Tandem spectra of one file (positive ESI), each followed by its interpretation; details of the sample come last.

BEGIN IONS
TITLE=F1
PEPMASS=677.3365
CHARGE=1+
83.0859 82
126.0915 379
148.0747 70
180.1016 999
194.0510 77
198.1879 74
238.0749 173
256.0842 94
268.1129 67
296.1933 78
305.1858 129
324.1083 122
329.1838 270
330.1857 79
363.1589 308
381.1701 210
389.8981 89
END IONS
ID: Low-mass fragments fit 126.0915 C7H12NO+, 83.0859 C6H11+. Retention 4.1 min.

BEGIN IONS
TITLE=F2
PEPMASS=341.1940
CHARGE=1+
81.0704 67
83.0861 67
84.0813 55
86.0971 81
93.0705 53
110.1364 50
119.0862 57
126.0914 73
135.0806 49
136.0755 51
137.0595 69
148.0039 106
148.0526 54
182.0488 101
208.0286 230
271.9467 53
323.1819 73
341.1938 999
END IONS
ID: Low-mass fragments fit 136.0755 C8H10NO+, 135.0806 C9H11O+, 126.0914 C7H12NO+, 119.0862 C9H11+, 93.0705 C7H9+, 86.0971 C5H12N+, 84.0813 C5H10N+, 83.0861 C6H11+, 81.0704 C6H9+. Often a marker: 136.0755 (tyrosine immonium), 86.0971 (leucine or isoleucine immonium), 84.0813 (lysine or pipecolate immonium); isomers are possible. Retention 3.1 min.

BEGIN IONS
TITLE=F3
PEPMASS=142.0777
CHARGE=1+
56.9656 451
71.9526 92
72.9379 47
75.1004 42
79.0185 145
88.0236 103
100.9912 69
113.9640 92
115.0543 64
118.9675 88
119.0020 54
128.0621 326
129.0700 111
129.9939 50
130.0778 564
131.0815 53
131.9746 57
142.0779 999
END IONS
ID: Low-mass fragments fit 129.0700 C10H9+, 115.0543 C9H7+. Retention 5.2 min.

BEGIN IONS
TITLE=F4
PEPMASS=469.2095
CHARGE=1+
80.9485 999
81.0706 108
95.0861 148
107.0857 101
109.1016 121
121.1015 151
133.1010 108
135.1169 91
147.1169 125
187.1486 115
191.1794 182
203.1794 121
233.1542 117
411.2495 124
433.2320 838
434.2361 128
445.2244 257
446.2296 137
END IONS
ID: Low-mass fragments fit 147.1169 C11H15+, 135.1169 C10H15+, 133.1010 C10H13+, 121.1015 C9H13+, 109.1016 C8H13+, 107.0857 C8H11+, 95.0861 C7H11+. Retention 5.5 min.

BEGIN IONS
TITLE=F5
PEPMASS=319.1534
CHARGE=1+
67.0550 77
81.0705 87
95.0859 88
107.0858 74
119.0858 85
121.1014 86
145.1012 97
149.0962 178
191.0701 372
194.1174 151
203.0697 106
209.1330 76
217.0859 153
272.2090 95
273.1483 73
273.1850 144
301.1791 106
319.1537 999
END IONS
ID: Tentatively Zearalenone, CC1CCCC(=O)CCCC=Cc2cc(O)cc(O)c2C(=O)O1 (C18H22O5, [M+H]+). A better scan would help confirm this. Retention 4.3 min.
Fragment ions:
67.0550: C5H7+
81.0705: C6H9+
95.0859: C7H11+
107.0858: C8H11+
119.0858: C9H11+
121.1014: C9H13+
145.1012: C11H13+
149.0962: C10H13O+
191.0701: C11H11O3+
203.0697: C12H11O3+
209.1330: C16H17+
217.0859: C13H13O3+
273.1483: C17H21O3+ loss of CH2O2
319.1537: C18H23O5+ precursor
Possible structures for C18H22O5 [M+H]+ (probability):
Zearalenone, CC1CCCC(=O)CCCC=Cc2cc(O)cc(O)c2C(=O)O1 (67%)
CC1CCCC(=O)CCCC=Cc2c(O)cc(O)cc2C(=O)O1 (8%)
Monocillin IV, CC1CC=CCCCCC(=O)Cc2cc(O)cc(O)c2C(=O)O1 (4%)
not listed (21%)

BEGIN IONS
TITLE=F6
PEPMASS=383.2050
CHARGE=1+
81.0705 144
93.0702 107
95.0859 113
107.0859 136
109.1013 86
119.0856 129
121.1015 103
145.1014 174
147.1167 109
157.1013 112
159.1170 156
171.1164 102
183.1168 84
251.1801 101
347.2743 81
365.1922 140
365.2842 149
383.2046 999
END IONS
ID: Low-mass fragments fit 159.1170 C12H15+, 157.1013 C12H13+, 147.1167 C11H15+, 145.1014 C11H13+, 121.1015 C9H13+, 119.0856 C9H11+, 109.1013 C8H13+, 107.0859 C8H11+, 95.0859 C7H11+, 93.0702 C7H9+, 81.0705 C6H9+. Retention 4.2 min.

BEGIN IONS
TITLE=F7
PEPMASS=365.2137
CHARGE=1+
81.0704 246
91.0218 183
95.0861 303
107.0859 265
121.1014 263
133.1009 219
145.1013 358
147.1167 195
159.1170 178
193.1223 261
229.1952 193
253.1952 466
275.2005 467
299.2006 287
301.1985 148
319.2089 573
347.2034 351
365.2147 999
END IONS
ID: Formula candidates: C21H33O3S+ 0.90. Under C21H33O3S+: main product ions: 347.2034 C21H31O2S+, 319.2089 C20H31OS+, 301.1985 C20H29S+, 299.2006 C20H27O2+, 275.2005 C18H27O2+, 253.1952 C19H25+, 229.1952 C17H25+, 193.1223 C12H17O2+, 159.1170 C12H15+, 147.1167 C11H15+, 145.1013 C11H13+, 133.1009 C10H13+, 121.1014 C9H13+, 107.0859 C8H11+, 95.0861 C7H11+, 91.0218 C3H7OS+, 81.0704 C6H9+. Neutral losses: H2O to 347.2034, CH2O2 to 319.2089, CH2O2 + H2O to 301.1985. Retention 5.0 min.

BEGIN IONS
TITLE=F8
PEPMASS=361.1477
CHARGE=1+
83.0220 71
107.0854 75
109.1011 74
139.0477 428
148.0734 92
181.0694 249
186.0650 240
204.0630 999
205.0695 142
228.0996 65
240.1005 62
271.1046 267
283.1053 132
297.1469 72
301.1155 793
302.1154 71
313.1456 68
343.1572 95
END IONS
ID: Low-mass fragments fit 109.1011 C8H13+, 107.0854 C8H11+. Retention 3.3 min.

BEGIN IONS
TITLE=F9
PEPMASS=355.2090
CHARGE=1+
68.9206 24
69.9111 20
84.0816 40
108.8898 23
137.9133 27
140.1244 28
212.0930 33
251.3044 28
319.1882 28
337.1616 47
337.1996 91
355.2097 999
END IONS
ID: Neutral losses: H2O to 337.1996, 2 H2O to 319.1882. Retention 3.0 min.

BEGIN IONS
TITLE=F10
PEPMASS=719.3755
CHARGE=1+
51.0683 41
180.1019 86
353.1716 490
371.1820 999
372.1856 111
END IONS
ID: Ion formula probably C40H56NaO10+. Retention 4.0 min.

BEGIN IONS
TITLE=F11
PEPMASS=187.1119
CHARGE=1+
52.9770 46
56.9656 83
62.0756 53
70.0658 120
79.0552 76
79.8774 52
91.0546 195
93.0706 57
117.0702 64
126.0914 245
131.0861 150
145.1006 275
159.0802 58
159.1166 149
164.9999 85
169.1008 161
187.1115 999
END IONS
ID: Neutral losses: H2O to 169.1008, CO to 159.1166, C2H4 to 159.0802, C2H2O to 145.1006. Low-mass fragments fit 169.1008 C13H13+, 159.1166 C12H15+, 131.0861 C10H11+, 117.0702 C9H9+, 93.0706 C7H9+, 91.0546 C7H7+. Often a marker: 91.0546 (benzyl or tropylium); isomers are possible. Retention 3.0 min.

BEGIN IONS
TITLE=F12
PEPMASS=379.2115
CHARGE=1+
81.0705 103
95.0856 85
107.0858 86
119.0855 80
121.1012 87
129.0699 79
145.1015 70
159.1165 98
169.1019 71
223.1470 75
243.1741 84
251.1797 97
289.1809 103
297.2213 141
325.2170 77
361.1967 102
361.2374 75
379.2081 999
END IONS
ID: Low-mass fragments fit 169.1019 C13H13+, 159.1165 C12H15+, 145.1015 C11H13+, 129.0699 C10H9+, 121.1012 C9H13+, 119.0855 C9H11+, 107.0858 C8H11+, 95.0856 C7H11+, 81.0705 C6H9+. Retention 4.2 min.

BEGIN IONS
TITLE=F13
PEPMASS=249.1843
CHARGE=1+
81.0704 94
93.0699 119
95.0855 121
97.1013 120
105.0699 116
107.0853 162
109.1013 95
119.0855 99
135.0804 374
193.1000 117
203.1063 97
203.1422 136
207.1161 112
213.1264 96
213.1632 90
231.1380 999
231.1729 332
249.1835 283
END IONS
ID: Ion formula probably C16H25O2+. Retention 3.9 min.

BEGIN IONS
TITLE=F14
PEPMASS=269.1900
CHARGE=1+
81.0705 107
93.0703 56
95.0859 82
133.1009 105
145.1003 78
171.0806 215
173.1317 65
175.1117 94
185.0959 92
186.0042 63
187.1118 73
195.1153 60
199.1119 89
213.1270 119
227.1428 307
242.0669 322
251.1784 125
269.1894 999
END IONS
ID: Ion C19H25O+, likely [M+H]+ of C19H24O; structure open. Retention 5.7 min.
Fragment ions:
81.0705: C6H9+
93.0703: C7H9+
95.0859: C7H11+
133.1009: C10H13+
171.0806: C12H11O+ loss of C7H14
175.1117: C12H15O+ loss of C7H10
185.0959: C13H13O+ loss of C6H12
187.1118: C13H15O+ loss of C6H10
199.1119: C14H15O+ loss of C5H10
213.1270: C15H17O+ loss of C4H8
227.1428: C16H19O+ loss of C3H6
269.1894: C19H25O+ precursor

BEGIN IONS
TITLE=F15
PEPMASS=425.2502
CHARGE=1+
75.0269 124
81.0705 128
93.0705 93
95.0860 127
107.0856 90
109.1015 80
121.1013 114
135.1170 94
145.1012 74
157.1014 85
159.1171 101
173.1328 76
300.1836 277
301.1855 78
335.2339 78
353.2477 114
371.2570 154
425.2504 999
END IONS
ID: Low-mass fragments fit 173.1328 C13H17+, 159.1171 C12H15+, 157.1014 C12H13+, 145.1012 C11H13+, 135.1170 C10H15+, 121.1013 C9H13+, 109.1015 C8H13+, 107.0856 C8H11+, 95.0860 C7H11+, 93.0705 C7H9+, 81.0705 C6H9+. Retention 4.2 min.

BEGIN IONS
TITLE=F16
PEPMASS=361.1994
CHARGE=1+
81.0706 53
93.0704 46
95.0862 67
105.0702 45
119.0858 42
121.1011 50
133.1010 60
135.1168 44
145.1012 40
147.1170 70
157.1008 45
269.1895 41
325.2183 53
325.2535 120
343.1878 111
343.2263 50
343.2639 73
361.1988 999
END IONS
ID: Ion formula probably C19H30NaO5+. Another ion of the same compound would help confirm this. Retention 4.7 min.
Fragment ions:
81.0706: C6H9+
93.0704: C7H9+
95.0862: C7H11+
105.0702: C8H9+
119.0858: C9H11+
121.1011: C9H13+
133.1010: C10H13+
135.1168: C10H15+
145.1012: C11H13+
147.1170: C11H15+
157.1008: C12H13+
269.1895: C19H25O+ loss of H5NaO4
343.1878: C19H28NaO4+ loss of H2O
361.1988: C19H30NaO5+ precursor

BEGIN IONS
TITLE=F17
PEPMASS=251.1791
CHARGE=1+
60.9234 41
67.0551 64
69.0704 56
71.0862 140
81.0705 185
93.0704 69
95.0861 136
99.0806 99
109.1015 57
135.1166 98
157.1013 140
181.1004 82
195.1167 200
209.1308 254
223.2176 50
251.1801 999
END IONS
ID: Ion formula C19H23+; adduct and structure open. Retention 6.1 min.
Fragment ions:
67.0551: C5H7+
69.0704: C5H9+
71.0862: C5H11+
81.0705: C6H9+
93.0704: C7H9+
95.0861: C7H11+
109.1015: C8H13+
135.1166: C10H15+
157.1013: C12H13+ loss of C7H10
195.1167: C15H15+ loss of C4H8
251.1801: C19H23+ precursor

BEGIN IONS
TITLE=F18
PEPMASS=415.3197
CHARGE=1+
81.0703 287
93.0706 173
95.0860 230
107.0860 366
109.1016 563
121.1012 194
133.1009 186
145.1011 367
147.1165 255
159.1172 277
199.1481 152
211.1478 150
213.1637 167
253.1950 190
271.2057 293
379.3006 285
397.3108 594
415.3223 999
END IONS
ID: Neutral losses: H2O to 397.3108. Low-mass fragments fit 159.1172 C12H15+, 147.1165 C11H15+, 145.1011 C11H13+, 133.1009 C10H13+, 121.1012 C9H13+, 109.1016 C8H13+, 107.0860 C8H11+, 95.0860 C7H11+, 93.0706 C7H9+, 81.0703 C6H9+. Retention 3.6 min.

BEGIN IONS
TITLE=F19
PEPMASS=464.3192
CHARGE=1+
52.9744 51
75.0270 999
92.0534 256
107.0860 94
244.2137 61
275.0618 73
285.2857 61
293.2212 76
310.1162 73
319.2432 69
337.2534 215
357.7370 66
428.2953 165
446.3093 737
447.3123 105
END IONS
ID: Ion C27H46NO3S+, likely [M+H]+ of C27H45NO3S; structure open. Likely class: Steroids and steroid derivatives. Retention 6.0 min.
Fragment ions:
75.0270: C3H7S+
92.0534: C3H10NS+
107.0860: C8H11+
319.2432: C24H31+
337.2534: C24H33O+
446.3093: C27H44NO2S+ loss of H2O
Possible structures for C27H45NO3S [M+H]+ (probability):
CSCCNC(=O)CCC(C)C1CCC2C3C(=O)CC4CC(O)CCC4(C)C3CCC12C (in silico) (15%)
not listed (85%)

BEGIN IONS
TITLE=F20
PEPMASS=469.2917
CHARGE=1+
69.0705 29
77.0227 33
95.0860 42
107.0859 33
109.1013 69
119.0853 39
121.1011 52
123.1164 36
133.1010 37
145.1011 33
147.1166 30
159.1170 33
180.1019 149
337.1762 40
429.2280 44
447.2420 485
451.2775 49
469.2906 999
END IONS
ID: Ion formula probably C27H42NaO5+. Another ion of the same compound would help confirm this. Retention 5.3 min.

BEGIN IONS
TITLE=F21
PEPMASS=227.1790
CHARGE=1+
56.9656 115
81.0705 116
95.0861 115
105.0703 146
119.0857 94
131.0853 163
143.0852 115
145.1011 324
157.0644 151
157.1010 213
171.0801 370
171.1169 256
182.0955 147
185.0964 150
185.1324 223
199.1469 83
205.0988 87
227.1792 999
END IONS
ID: Ion formula C17H23+; adduct and structure open. A better scan would help confirm this. Retention 3.6 min.
Fragment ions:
81.0705: C6H9+
95.0861: C7H11+
105.0703: C8H9+
119.0857: C9H11+
131.0853: C10H11+ loss of C7H12
143.0852: C11H11+ loss of C6H12
145.1011: C11H13+ loss of C6H10
157.1010: C12H13+ loss of C5H10
171.1169: C13H15+ loss of C4H8
185.1324: C14H17+ loss of C3H6
227.1792: C17H23+ precursor

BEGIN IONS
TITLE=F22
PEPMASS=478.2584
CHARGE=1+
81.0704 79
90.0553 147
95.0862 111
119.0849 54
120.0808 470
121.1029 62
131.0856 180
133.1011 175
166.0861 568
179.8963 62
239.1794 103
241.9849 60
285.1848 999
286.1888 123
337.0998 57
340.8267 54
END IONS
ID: Ion C29H36NO5+, likely [M+H]+ of C29H35NO5; structure open. Retention 5.5 min.
Fragment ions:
81.0704: C6H9+
90.0553: C3H8NO2+
95.0862: C7H11+
119.0849: C9H11+
120.0808: C8H10N+
131.0856: C10H11+
133.1011: C10H13+
166.0861: C9H12NO2+
239.1794: C18H23+
285.1848: C19H25O2+

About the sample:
Organism: Rattus norvegicus
MS platform: Q Exactive
Material: feces
Time: time point 2
Method: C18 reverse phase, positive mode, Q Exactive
Treatment: prebiotic diet (GOS and polydextrose)
Extract: methanol-water methanol-water (1:1)
Strain: Sprague Dawley
Latitude and longitude as deposited: 42.06 N, 87.67 W
Study: ONR Primary - Stool and Plasma
